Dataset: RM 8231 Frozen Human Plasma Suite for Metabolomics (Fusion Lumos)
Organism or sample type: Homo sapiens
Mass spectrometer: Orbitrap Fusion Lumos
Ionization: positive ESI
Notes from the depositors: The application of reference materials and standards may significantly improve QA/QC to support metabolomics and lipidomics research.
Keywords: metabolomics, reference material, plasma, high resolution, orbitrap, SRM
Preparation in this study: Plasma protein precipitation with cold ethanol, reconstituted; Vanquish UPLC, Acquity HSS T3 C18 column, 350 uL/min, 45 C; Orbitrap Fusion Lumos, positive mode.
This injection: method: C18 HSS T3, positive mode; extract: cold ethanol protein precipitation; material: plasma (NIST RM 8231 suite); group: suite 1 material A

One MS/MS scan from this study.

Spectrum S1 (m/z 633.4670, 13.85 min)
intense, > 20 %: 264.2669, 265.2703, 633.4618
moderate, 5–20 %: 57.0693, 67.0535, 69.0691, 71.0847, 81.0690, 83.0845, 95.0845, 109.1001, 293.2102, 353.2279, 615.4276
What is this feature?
Small ions: 109.1001 C8H13+, 95.0845 C7H11+, 83.0845 C6H11+, 81.0690 C6H9+, 71.0847 C5H11+, 69.0691 C5H9+, 67.0535 C5H7+, 57.0693 C4H9+.
